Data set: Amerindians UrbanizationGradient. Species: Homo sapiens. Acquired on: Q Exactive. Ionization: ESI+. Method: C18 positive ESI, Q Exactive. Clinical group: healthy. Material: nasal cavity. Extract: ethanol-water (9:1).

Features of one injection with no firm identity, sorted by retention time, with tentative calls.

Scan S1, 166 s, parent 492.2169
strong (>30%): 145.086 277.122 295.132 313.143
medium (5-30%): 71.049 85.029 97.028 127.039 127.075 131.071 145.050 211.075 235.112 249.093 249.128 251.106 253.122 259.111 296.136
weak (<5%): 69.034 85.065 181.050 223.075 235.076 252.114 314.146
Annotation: Candidate ion formulas, none certain: C32H30NO4+ (score 0.71, explains 94%); C24H34N3O6S+ (score 0.12, explains 100%). Top candidate: [M+H]+ of C32H29NO4. If C32H30NO4+: fragments: 313.143 C19H21O4+, 295.132 C19H19O3+, 277.122 C19H17O2+, 259.111 C19H15O+, 253.122 C17H17O2+, 251.106 C17H15O2+, 249.128 C18H17O+, 235.112 C17H15O+, 235.076 C16H11O2+, 223.075 C15H11O2+, 211.075 C14H11O2+, 181.050 C9H9O4+, 145.086 C7H13O3+, 145.050 C6H9O4+, 131.071 C6H11O3+, 127.075 C7H11O2+, 127.039 C6H7O3+, 97.028 C5H5O2+, 85.065 C5H9O+, 85.029 C4H5O2+, 71.049 C4H7O+, 69.034 C4H5O+. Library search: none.

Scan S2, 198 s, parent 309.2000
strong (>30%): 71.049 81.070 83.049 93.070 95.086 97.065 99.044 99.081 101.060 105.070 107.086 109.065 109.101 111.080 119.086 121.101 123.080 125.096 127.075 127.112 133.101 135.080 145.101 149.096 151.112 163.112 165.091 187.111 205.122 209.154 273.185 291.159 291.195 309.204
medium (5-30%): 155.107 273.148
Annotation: Small ions: 151.112 C10H15O+, 149.096 C10H13O+, 145.101 C11H13+, 119.086 C9H11+, 109.101 C8H13+, 107.086 C8H11+, 105.070 C8H9+, 95.086 C7H11+, 93.070 C7H9+, 83.049 C5H7O+, 81.070 C6H9+, 71.049 C4H7O+. No formula scored well. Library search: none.

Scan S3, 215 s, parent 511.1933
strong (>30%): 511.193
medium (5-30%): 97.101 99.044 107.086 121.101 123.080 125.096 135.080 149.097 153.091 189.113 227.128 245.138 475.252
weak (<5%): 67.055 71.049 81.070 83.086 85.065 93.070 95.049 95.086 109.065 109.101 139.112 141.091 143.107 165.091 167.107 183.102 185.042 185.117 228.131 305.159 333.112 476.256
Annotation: Likely formula C26H32O9 ([M+Na]+, ion C26H32NaO9+).
Peaks:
m/z 67.055 C5H7+
m/z 71.049 C4H7O+
m/z 81.070 C6H9+
m/z 83.086 C6H11+
m/z 85.065 C5H9O+
m/z 93.070 C7H9+
m/z 95.049 C6H7O+
m/z 95.086 C7H11+
m/z 97.101 C7H13+
m/z 99.044 C5H7O2+
m/z 107.086 C8H11+
m/z 109.065 C7H9O+
m/z 109.101 C8H13+
m/z 135.080 C9H11O+
m/z 139.112 C9H15O+
m/z 141.091 C8H13O2+
m/z 143.107 C8H15O2+
m/z 149.097 C10H13O+
m/z 153.091 C9H13O2+
m/z 165.091 C10H13O2+
m/z 167.107 C10H15O2+
m/z 183.102 C10H15O3+
m/z 185.042 C6H10NaO5+
m/z 185.117 C10H17O3+
m/z 189.113 C9H17O4+
m/z 227.128 C12H19O4+
m/z 245.138 C12H21O5+
m/z 305.159 C14H25O7+
m/z 511.193 C26H32NaO9+ precursor

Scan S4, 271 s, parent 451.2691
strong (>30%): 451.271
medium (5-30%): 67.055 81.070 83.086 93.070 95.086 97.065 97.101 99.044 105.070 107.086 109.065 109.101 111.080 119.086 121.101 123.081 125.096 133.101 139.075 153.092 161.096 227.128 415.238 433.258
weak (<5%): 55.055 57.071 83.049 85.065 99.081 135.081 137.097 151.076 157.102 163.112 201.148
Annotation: Ion formula probably C25H39O7+. A better scan would help confirm this.
Peaks:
m/z 55.055 C4H7+
m/z 57.071 C4H9+
m/z 67.055 C5H7+
m/z 81.070 C6H9+
m/z 83.049 C5H7O+
m/z 83.086 C6H11+
m/z 85.065 C5H9O+
m/z 93.070 C7H9+
m/z 95.086 C7H11+
m/z 97.065 C6H9O+
m/z 97.101 C7H13+
m/z 99.044 C5H7O2+
m/z 99.081 C6H11O+
m/z 105.070 C8H9+
m/z 107.086 C8H11+
m/z 109.065 C7H9O+
m/z 109.101 C8H13+
m/z 111.080 C7H11O+
m/z 119.086 C9H11+
m/z 135.081 C9H11O+
m/z 137.097 C9H13O+
m/z 139.075 C8H11O2+
m/z 151.076 C9H11O2+
m/z 153.092 C9H13O2+
m/z 157.102 C12H13+
m/z 161.096 C11H13O+
m/z 163.112 C11H15O+
m/z 201.148 C11H21O3+
m/z 227.128 C12H19O4+
m/z 433.258 C25H37O6+ (H2O lost)
m/z 451.271 C25H39O7+ precursor

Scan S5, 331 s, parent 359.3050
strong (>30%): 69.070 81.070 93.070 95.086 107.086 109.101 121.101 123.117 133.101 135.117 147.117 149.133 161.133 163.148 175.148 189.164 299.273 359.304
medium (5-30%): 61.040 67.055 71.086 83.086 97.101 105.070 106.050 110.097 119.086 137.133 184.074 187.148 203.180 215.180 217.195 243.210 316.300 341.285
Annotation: Losses from the precursor: HNCO to 316.300. Candidate ion formulas, none certain: C23H39N2O+ (score 0.64, explains 100%). Top candidate: [M+H]+ of C23H38N2O. If C23H39N2O+: fragment formulas: 316.300 C22H38N+, 299.273 C22H35+, 243.210 C18H27+, 217.195 C16H25+, 215.180 C16H23+, 203.180 C15H23+, 189.164 C14H21+, 187.148 C14H19+, 175.148 C13H19+, 163.148 C12H19+, 161.133 C12H17+, 149.133 C11H17+, 147.117 C11H15+, 137.133 C10H17+, 135.117 C10H15+, 123.117 C9H15+, 119.086 C9H11+, 110.097 C7H12N+, 109.101 C8H13+, 107.086 C8H11+, 105.070 C8H9+, 97.101 C7H13+, 95.086 C7H11+, 93.070 C7H9+, 83.086 C6H11+, 81.070 C6H9+, 71.086 C5H11+, 69.070 C5H9+, 67.055 C5H7+. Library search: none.

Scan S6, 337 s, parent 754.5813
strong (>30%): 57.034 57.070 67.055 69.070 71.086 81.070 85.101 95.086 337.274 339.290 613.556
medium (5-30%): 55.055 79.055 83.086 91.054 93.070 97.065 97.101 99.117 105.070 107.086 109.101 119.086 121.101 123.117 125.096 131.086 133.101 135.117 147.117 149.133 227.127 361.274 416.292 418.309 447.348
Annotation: Candidate ion formulas, none certain: C43H80NO9+ (score 0.81, explains 100%). Top candidate: [M+H]+ of C43H79NO9. If C43H80NO9+: fragments: 613.556 C41H73O3+, 447.348 C28H47O4+, 361.274 C23H37O3+, 339.290 C21H39O3+, 337.274 C21H37O3+, 227.127 C12H19O4+, 149.133 C11H17+, 147.117 C11H15+, 135.117 C10H15+, 131.086 C10H11+, 123.117 C9H15+, 119.086 C9H11+, 109.101 C8H13+, 107.086 C8H11+, 105.070 C8H9+, 99.117 C7H15+, 97.101 C7H13+, 97.065 C6H9O+, 95.086 C7H11+, 93.070 C7H9+, 91.054 C7H7+, 85.101 C6H13+, 83.086 C6H11+, 81.070 C6H9+, 79.055 C6H7+, 71.086 C5H11+, 69.070 C5H9+, 67.055 C5H7+, 57.070 C4H9+, 57.034 C3H5O+, 55.055 C4H7+. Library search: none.

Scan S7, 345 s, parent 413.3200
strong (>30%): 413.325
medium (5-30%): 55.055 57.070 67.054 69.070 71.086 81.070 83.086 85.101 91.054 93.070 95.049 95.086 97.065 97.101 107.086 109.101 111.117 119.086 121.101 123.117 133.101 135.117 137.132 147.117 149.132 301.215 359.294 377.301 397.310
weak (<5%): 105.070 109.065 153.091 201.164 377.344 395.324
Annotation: Candidate ion formulas, none certain: C31H41+ (score 0.68, explains 88%). If C31H41+: fragment formulas: 201.164 C15H21+, 149.132 C11H17+, 147.117 C11H15+, 137.132 C10H17+, 135.117 C10H15+, 123.117 C9H15+, 119.086 C9H11+, 111.117 C8H15+, 109.101 C8H13+, 107.086 C8H11+, 105.070 C8H9+, 97.101 C7H13+, 95.086 C7H11+, 93.070 C7H9+, 91.054 C7H7+, 85.101 C6H13+, 83.086 C6H11+, 81.070 C6H9+, 71.086 C5H11+, 69.070 C5H9+, 67.054 C5H7+, 57.070 C4H9+, 55.055 C4H7+. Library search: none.

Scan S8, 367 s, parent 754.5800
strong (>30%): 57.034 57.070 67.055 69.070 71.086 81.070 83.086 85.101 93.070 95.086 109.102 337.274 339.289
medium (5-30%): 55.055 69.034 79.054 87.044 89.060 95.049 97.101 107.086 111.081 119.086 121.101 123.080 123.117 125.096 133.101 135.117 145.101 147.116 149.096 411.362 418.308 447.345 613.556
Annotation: Ion formula probably C43H81NO7P+. Class: Glycerophospholipids.
Peaks:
m/z 55.055 C4H7+
m/z 57.034 C3H5O+
m/z 57.070 C4H9+
m/z 67.055 C5H7+
m/z 69.034 C4H5O+
m/z 69.070 C5H9+
m/z 71.086 C5H11+
m/z 79.054 C6H7+
m/z 81.070 C6H9+
m/z 83.086 C6H11+
m/z 85.101 C6H13+
m/z 87.044 C4H7O2+
m/z 93.070 C7H9+
m/z 95.049 C6H7O+
m/z 95.086 C7H11+
m/z 97.101 C7H13+
m/z 107.086 C8H11+
m/z 109.102 C8H13+
m/z 111.081 C7H11O+
m/z 119.086 C9H11+
m/z 123.117 C9H15+
m/z 135.117 C10H15+
m/z 145.101 C11H13+
m/z 147.116 C11H15+
m/z 149.096 C10H13O+
m/z 337.274 C21H37O3+
m/z 339.289 C21H39O3+
m/z 411.362 C29H47O+
m/z 418.308 C22H45NO4P+
m/z 613.556 C41H73O3+ (C2H8NO4P lost)

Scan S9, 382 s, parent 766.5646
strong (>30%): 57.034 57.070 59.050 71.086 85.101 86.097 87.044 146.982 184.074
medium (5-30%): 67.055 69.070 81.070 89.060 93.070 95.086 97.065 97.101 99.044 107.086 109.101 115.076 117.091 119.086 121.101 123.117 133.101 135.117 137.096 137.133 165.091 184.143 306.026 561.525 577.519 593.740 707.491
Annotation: Losses from the precursor: C3H9N to 707.491. Small ions: 137.133 C10H17+, 137.096 C9H13O+, 135.117 C10H15+, 123.117 C9H15+, 119.086 C9H11+, 117.091 C6H13O2+, 115.076 C6H11O2+, 109.101 C8H13+, 107.086 C8H11+, 99.044 C5H7O2+, 97.101 C7H13+, 97.065 C6H9O+, 95.086 C7H11+, 93.070 C7H9+, 89.060 C4H9O2+, 87.044 C4H7O2+, 86.097 C5H12N+, 85.101 C6H13+, 81.070 C6H9+, 71.086 C5H11+, 69.070 C5H9+, 67.055 C5H7+, 59.050 C3H7O+, 57.070 C4H9+, 57.034 C3H5O+. No formula scored well. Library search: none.

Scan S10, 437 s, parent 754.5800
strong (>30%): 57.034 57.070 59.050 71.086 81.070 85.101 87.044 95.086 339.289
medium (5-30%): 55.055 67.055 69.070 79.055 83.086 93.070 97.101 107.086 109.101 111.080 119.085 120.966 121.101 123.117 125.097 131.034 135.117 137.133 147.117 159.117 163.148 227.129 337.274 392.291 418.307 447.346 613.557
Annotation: Ion formula probably C43H81NO7P+. Class: Glycerophospholipids.
Peaks:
m/z 55.055 C4H7+
m/z 57.034 C3H5O+
m/z 57.070 C4H9+
m/z 59.050 C3H7O+
m/z 67.055 C5H7+
m/z 69.070 C5H9+
m/z 71.086 C5H11+
m/z 79.055 C6H7+
m/z 81.070 C6H9+
m/z 83.086 C6H11+
m/z 85.101 C6H13+
m/z 87.044 C4H7O2+
m/z 93.070 C7H9+
m/z 95.086 C7H11+
m/z 97.101 C7H13+
m/z 107.086 C8H11+
m/z 109.101 C8H13+
m/z 111.080 C7H11O+
m/z 119.085 C9H11+
m/z 123.117 C9H15+
m/z 131.034 C5H7O4+
m/z 135.117 C10H15+
m/z 137.133 C10H17+
m/z 147.117 C11H15+
m/z 159.117 C12H15+
m/z 163.148 C12H19+
m/z 227.129 C12H19O4+
m/z 337.274 C21H37O3+
m/z 339.289 C21H39O3+
m/z 392.291 C20H43NO4P+
m/z 418.307 C22H45NO4P+
m/z 447.346 C28H47O4+
m/z 613.557 C41H73O3+ (C2H8NO4P lost)

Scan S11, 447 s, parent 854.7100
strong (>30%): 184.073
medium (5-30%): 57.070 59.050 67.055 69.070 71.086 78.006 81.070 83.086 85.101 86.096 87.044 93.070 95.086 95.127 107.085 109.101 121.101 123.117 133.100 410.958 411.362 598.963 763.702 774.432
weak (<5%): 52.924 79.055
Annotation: Small ions: 123.117 C9H15+, 109.101 C8H13+, 107.085 C8H11+, 95.086 C7H11+, 93.070 C7H9+, 87.044 C4H7O2+, 86.096 C5H12N+, 85.101 C6H13+, 83.086 C6H11+, 81.070 C6H9+, 71.086 C5H11+, 69.070 C5H9+, 67.055 C5H7+, 59.050 C3H7O+, 57.070 C4H9+. No formula scored well. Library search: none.

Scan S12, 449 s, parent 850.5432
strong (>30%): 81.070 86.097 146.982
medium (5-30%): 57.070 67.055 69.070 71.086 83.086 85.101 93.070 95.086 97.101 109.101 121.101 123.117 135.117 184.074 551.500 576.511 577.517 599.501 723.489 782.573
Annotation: Small ions: 135.117 C10H15+, 123.117 C9H15+, 109.101 C8H13+, 97.101 C7H13+, 95.086 C7H11+, 93.070 C7H9+, 86.097 C5H12N+, 85.101 C6H13+, 83.086 C6H11+, 81.070 C6H9+, 71.086 C5H11+, 69.070 C5H9+, 67.055 C5H7+, 57.070 C4H9+. No formula scored well. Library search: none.

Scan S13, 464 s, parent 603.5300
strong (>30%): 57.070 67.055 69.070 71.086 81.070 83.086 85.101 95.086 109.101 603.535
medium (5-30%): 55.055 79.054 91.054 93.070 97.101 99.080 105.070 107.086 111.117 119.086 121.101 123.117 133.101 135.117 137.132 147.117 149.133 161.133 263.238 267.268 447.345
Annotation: Likely formula C39H72O5 ([M+H-H2O]+, ion C39H71O4+). Class: Glycerolipids.
Peaks:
m/z 55.055 C4H7+
m/z 57.070 C4H9+
m/z 67.055 C5H7+
m/z 69.070 C5H9+
m/z 71.086 C5H11+
m/z 79.054 C6H7+
m/z 81.070 C6H9+
m/z 83.086 C6H11+
m/z 85.101 C6H13+
m/z 91.054 C7H7+
m/z 93.070 C7H9+
m/z 95.086 C7H11+
m/z 97.101 C7H13+
m/z 99.080 C6H11O+
m/z 105.070 C8H9+
m/z 107.086 C8H11+
m/z 109.101 C8H13+
m/z 111.117 C8H15+
m/z 119.086 C9H11+
m/z 123.117 C9H15+
m/z 135.117 C10H15+
m/z 137.132 C10H17+
m/z 147.117 C11H15+
m/z 149.133 C11H17+
m/z 161.133 C12H17+
m/z 263.238 C18H31O+
m/z 267.268 C18H35O+
m/z 447.345 C28H47O4+ (C11H24 lost)
m/z 603.535 C39H71O4+ precursor
